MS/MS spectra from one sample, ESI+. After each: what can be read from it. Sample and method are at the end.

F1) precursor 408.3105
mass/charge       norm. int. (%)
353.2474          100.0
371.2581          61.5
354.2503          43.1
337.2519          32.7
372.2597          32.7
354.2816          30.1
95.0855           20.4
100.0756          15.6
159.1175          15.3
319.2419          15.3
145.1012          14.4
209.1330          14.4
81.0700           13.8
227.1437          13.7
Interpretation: Main product ions: 337.2519 C24H33O+, 319.2419 C24H31+, 209.1330 C16H17+, 159.1175 C12H15+, 145.1012 C11H13+, 95.0855 C7H11+. The ion is C24H42NO4+. Some main peaks are unassigned, so the spectrum may be mixed. Retention time: 4.5 min.

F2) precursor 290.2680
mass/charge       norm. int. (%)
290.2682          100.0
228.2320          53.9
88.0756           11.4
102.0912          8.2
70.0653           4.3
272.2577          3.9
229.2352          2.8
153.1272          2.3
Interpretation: Peaks explained: 228.2320 C14H30NO+, 102.0912 C5H12NO+, 88.0756 C4H10NO+. [M+H]+ of C16H35NO3; probably 2-[decyl-[2-(2-hydroxyethoxy)ethyl]amino]ethanol, CCCCCCCCCCN(CCO)CCOCCO or a near isomer. Class: Organonitrogen compounds. (p = 0.73). Retention time: 4.6 min.
Chance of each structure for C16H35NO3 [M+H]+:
2-[decyl-[2-(2-hydroxyethoxy)ethyl]amino]ethanol, CCCCCCCCCCN(CCO)CCOCCO: 0.73
none of these: 0.27

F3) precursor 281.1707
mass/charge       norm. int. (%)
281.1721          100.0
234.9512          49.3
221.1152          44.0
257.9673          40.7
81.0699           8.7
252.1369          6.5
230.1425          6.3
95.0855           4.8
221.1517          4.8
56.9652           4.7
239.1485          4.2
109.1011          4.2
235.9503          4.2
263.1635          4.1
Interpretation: Peaks explained: 221.1152 C11H18NaO3+, 95.0855 C7H11+, 81.0699 C6H9+. C14H26NaO4+; most likely C14H26O4 as [M+Na]+. No structure assigned. Retention time: 4.6 min.

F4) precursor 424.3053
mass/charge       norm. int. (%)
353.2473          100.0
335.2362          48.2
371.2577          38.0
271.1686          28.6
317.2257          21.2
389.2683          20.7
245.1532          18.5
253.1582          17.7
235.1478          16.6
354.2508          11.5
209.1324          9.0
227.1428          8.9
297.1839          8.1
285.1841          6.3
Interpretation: Main product ions: 371.2577 C24H35O3+, 353.2473 C24H33O2+, 335.2362 C24H31O+. Tentatively 7-Ketodeoxycholic acid, CC(CCC(=O)O)C1CCC2C3C(=O)CC4CC(O)CCC4(C)C3CC(O)C12C (C24H38O5, [M+NH4]+). Class: Steroids and steroid derivatives. (p = 0.67). Retention time: 4.6 min.
Chance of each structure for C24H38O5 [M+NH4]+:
7-Ketodeoxycholic acid, CC(CCC(=O)O)C1CCC2C3C(=O)CC4CC(O)CCC4(C)C3CC(O)C12C: 0.67
none of these: 0.33

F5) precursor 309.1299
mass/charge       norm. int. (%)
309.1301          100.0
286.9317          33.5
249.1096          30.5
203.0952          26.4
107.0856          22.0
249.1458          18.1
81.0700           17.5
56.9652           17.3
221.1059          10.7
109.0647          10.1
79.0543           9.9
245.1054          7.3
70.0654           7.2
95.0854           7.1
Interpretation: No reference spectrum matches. No confident formula. Precursor loses C2H4O2 to 249.1096. Small ions: 107.0856 C8H11+, 95.0854 C7H11+, 81.0700 C6H9+, 79.0543 C6H7+, 70.0654 C4H8N+. Retention time: 4.6 min.

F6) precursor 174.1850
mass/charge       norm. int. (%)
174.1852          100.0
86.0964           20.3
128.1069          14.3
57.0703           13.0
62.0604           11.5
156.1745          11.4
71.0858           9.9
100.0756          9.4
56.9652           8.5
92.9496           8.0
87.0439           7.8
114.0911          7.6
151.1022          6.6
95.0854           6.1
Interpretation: The ion is C10H24NO+. May be an in-source fragment. Retention time: 4.6 min.

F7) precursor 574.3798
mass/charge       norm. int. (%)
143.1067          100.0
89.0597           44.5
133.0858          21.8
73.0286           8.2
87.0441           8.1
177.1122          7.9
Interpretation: Fragment formulas: 143.1067 C8H15O2+, 89.0597 C4H9O2+. [M+NH4]+ of C26H52O12, probably CCCCCC(=O)OCCOCCOCCOCCOCCOCCOCCOCCOCCOCCO. (p = 0.71). Retention time: 4.6 min.
Chance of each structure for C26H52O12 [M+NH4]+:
CCCCCC(=O)OCCOCCOCCOCCOCCOCCOCCOCCOCCOCCO: 0.71
none of these: 0.29

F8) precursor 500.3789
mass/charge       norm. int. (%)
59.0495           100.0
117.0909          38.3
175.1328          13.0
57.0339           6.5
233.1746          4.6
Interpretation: Peaks explained: 233.1746 C12H25O4+, 175.1328 C9H19O3+, 117.0909 C6H13O2+, 59.0495 C3H7O+, 57.0339 C3H5O+. [M+NH4]+ of C24H50O9, probably PPG (8), CC(O)COC(C)COC(C)COC(C)COC(C)COC(C)COC(C)COC(C)CO. (p = 0.72). Retention time: 4.5 min.
Chance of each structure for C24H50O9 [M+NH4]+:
PPG (8), CC(O)COC(C)COC(C)COC(C)COC(C)COC(C)COC(C)COC(C)CO: 0.72
CC(O)COC(C)COC(C)COC(C)COCC(C)OCC(C)OCC(C)OCC(C)O: 0.06
none of these: 0.22

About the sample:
Source: Homo sapiens
Mass spectrometer: Q Exactive
Study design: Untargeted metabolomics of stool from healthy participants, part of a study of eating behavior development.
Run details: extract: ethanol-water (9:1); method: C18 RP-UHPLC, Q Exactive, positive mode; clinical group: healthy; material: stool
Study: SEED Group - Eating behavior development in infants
Tags: Metabolomics
MassIVE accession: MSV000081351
